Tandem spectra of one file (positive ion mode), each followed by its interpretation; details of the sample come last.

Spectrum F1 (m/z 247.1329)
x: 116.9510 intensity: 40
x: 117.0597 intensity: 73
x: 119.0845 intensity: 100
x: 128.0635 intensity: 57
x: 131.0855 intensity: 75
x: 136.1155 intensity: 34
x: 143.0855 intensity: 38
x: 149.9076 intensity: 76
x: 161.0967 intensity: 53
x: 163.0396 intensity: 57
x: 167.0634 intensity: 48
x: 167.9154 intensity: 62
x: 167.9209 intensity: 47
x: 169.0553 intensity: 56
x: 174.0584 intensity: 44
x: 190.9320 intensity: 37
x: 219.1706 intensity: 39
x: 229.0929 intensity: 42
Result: Composition C15H19O3+; not identified further. Some main peaks are unassigned, so the spectrum may be mixed. RT 412 s. Energy setting: 15.

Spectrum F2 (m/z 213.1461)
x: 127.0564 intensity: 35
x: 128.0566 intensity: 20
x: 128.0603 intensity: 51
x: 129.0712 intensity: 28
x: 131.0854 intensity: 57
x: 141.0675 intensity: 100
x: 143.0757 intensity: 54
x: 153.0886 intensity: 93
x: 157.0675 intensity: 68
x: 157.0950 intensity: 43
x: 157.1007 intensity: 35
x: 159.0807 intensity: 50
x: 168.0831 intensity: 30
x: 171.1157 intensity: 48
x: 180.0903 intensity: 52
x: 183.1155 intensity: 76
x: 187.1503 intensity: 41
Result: No confident formula. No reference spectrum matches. RT 412 s. Energy setting: 15.

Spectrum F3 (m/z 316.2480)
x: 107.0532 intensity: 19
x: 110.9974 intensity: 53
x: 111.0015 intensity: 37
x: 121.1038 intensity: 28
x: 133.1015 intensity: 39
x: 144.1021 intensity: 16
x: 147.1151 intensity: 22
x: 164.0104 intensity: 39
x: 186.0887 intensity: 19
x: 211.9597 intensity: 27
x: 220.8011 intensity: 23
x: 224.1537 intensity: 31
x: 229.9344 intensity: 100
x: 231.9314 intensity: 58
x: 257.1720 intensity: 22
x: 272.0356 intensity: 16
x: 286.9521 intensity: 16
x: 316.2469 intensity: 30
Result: Best ion formula, uncertain: C17H34NO4+. This scan alone may not settle the call. Some main peaks are unassigned, so the spectrum may be mixed. RT 413 s. Energy setting: 15.

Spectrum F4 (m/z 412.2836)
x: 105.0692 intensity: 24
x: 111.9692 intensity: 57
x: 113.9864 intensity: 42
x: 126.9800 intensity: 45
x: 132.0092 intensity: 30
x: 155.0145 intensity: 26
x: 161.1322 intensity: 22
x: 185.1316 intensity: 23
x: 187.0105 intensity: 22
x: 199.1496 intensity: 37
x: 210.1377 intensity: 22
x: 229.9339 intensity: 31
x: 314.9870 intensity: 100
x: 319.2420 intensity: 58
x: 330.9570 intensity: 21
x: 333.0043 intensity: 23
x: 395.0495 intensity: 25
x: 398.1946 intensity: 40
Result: Best ion formula, uncertain: C26H38NO3+. This scan alone may not settle the call. Some main peaks are unassigned, so the spectrum may be mixed. RT 414 s. Energy setting: 15.

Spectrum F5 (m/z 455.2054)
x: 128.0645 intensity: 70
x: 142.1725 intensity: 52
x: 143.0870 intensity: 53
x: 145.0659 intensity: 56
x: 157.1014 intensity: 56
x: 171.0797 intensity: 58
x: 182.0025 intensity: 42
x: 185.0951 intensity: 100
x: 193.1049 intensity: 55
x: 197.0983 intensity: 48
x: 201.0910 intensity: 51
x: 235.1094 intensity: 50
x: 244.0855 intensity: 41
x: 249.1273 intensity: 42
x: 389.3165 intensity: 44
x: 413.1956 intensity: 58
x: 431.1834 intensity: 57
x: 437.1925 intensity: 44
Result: Best ion formula, uncertain: C26H31O7+. RT 418 s. Energy setting: 15.

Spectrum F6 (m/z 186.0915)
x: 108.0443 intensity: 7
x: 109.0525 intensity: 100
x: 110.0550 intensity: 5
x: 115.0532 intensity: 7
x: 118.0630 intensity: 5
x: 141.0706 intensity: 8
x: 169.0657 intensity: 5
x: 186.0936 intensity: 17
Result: [M+H]+ of C12H11NO; a weak lead is 4-Hydroxydiphenylamine, Oc1ccc(Nc2ccccc2)cc1 or something close to it. RT 422 s. Energy setting: 15.
Candidates for C12H11NO [M+H]+, with the chance of each: 34% 4-Hydroxydiphenylamine, Oc1ccc(Nc2ccccc2)cc1 | 18% 3-hydroxydiphenylamine, Oc1cccc(Nc2ccccc2)c1 | 48% not listed
Peak assignments: 108.0443 C6H6NO+ (loss of C6H6) | 115.0532 C9H7+ (loss of C3H5NO) | 141.0706 C11H9+ (loss of CH3NO) | 169.0657 C12H9O+ (loss of NH3) | 186.0936 C12H12NO+ (precursor)

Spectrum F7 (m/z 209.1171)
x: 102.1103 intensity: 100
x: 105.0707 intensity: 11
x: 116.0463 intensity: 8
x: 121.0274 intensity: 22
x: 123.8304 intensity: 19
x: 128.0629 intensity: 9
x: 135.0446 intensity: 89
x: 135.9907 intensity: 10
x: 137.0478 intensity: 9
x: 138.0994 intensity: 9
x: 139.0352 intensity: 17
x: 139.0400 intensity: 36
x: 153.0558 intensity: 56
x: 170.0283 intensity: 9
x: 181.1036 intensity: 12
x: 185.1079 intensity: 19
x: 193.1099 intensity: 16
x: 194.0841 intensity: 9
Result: Best ion formula, uncertain: C12H17O3+. RT 422 s. Energy setting: 15.
Peak assignments: 105.0707 C8H9+ | 121.0274 C7H5O2+ (loss of C5H12O) | 135.0446 C8H7O2+ (loss of C4H10O) | 139.0400 C7H7O3+ (loss of C5H10) | 153.0558 C8H9O3+ (loss of C4H8)

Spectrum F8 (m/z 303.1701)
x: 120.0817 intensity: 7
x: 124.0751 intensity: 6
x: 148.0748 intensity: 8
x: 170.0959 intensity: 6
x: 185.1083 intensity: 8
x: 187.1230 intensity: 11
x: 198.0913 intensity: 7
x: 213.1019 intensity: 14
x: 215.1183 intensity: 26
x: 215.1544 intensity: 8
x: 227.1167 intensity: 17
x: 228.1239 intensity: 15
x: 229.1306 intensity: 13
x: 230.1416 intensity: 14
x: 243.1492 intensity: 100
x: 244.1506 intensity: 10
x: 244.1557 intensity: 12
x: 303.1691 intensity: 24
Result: [M+H]+ of C17H22N2O3; a weak lead is CCC1=C(C)C(=O)NC1=Cc1[nH]c(C)c(CCC(=O)O)c1C or something close to it. RT 423 s. Energy setting: 15.
Candidates for C17H22N2O3 [M+H]+, with the chance of each: 20% CCC1=C(C)C(=O)NC1=Cc1[nH]c(C)c(CCC(=O)O)c1C | 4% CCC1=C(CC)C(=Cc2[nH]cc(CCC(=O)O)c2C)NC1=O | 3% CCC1=C(C)C(=O)NC1=Cc1cc(C)c(CCCC(=O)O)[nH]1 | 73% not listed
Peak assignments: 120.0817 C8H10N+ | 124.0751 C7H10NO+ | 148.0748 C9H10NO+ | 170.0959 C12H12N+ | 185.1083 C12H13N2+ | 187.1230 C12H15N2+ | 198.0913 C13H12NO+ | 213.1019 C13H13N2O+ (loss of C4H10O2) | 215.1183 C13H15N2O+ (loss of C4H8O2) | 215.1544 C14H19N2+ (loss of C3H4O3) | 227.1167 C14H15N2O+ (loss of C3H8O2) | 243.1492 C15H19N2O+ (loss of C2H4O2) | 303.1691 C17H23N2O3+ (precursor)

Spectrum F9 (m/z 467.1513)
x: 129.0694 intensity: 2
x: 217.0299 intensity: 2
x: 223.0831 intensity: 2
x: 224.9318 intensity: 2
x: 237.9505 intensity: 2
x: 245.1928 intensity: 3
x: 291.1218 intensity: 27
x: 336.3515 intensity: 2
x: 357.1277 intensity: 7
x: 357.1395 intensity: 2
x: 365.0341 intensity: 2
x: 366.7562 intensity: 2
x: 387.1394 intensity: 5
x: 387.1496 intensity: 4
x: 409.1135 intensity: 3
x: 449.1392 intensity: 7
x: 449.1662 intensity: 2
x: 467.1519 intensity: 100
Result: Best ion formula, uncertain: C20H28NaO11+. This scan alone may not settle the call. RT 423 s. Energy setting: 15.
Peak assignments: 129.0694 C10H9+ | 223.0831 C8H15O7+ | 357.1395 C13H25O11+ | 387.1394 C19H24NaO7+ (loss of CH4O4) | 449.1392 C20H26NaO10+ (loss of H2O) | 467.1519 C20H28NaO11+ (precursor)

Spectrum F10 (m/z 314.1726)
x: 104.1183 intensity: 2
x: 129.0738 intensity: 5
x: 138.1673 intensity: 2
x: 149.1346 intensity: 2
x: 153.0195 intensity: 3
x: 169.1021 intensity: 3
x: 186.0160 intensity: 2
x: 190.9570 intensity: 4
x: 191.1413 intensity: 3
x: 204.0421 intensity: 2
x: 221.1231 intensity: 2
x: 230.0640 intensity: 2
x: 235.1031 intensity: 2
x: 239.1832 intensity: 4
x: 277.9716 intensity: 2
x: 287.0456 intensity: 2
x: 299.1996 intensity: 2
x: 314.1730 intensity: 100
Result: Composition C17H25NNaO3+; not identified further. This ion alone may not settle the call. RT 427 s. Energy setting: 15.

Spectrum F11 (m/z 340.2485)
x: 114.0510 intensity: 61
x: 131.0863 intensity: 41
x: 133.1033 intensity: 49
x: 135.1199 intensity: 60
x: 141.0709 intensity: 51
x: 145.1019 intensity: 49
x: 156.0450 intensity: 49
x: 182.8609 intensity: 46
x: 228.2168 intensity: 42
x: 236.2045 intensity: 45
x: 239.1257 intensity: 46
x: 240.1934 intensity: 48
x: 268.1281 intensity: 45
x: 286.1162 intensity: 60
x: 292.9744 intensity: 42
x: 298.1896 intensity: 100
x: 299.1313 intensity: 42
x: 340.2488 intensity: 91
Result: Best ion formula, uncertain: C19H34NO4+. This scan alone may not settle the call. Some main peaks are unassigned, so the spectrum may be mixed. RT 428 s. Energy setting: 15.

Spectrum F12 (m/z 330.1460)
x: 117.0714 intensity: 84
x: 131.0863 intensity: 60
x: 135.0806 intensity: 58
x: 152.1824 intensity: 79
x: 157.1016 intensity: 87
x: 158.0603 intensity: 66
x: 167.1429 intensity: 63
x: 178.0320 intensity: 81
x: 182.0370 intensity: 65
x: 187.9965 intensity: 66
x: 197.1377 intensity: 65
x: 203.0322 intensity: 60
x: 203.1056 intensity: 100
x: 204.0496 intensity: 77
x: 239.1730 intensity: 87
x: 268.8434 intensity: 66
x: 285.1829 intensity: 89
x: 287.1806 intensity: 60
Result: Composition C17H25KNO3+; not identified further. This ion alone may not settle the call. Some main peaks are unassigned, so the spectrum may be mixed. RT 429 s. Energy setting: 15.

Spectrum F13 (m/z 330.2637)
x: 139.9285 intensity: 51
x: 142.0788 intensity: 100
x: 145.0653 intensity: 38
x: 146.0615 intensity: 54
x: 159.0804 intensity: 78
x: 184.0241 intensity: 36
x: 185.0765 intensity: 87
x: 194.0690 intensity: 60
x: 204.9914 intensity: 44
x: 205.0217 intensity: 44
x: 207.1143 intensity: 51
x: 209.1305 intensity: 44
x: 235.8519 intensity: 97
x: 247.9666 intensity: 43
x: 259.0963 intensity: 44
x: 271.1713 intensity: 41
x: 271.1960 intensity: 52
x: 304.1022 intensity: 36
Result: Best ion formula, uncertain: C18H36NO4+. This scan alone may not settle the call. Some main peaks are unassigned, so the spectrum may be mixed. RT 435 s. Energy setting: 15.

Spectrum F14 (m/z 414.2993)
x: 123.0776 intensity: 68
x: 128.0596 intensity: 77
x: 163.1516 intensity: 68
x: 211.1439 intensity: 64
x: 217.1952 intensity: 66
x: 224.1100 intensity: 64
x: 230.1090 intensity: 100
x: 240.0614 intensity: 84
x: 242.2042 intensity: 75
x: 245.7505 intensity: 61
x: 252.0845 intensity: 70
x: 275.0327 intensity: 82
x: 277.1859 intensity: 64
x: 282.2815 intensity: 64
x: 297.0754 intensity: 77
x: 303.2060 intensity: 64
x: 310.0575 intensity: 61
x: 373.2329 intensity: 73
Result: Best ion formula, uncertain: C26H40NO3+. This scan alone may not settle the call. Some main peaks are unassigned, so the spectrum may be mixed. RT 436 s. Energy setting: 15.

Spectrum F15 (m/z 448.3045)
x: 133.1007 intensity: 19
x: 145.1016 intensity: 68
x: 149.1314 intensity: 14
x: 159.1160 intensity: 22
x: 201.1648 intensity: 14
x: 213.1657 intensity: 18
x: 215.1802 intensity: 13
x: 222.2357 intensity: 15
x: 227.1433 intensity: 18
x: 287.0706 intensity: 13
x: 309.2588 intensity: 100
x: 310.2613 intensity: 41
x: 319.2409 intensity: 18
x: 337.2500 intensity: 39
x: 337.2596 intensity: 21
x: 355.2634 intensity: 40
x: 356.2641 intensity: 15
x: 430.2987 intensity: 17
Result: Best ion formula, uncertain: C26H42NO5+. RT 438 s. Energy setting: 15.
Peak assignments: 133.1007 C10H13+ | 145.1016 C11H13+ | 149.1314 C11H17+ | 159.1160 C12H15+ | 201.1648 C15H21+ | 213.1657 C16H21+ | 215.1802 C16H23+ | 227.1433 C16H19O+ | 309.2588 C23H33+ | 319.2409 C24H31+ | 337.2500 C24H33O+ | 355.2634 C24H35O2+ (loss of C2H7NO3) | 430.2987 C26H40NO4+ (loss of H2O)

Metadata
Acquired on: Waters SYNAPT G2-S
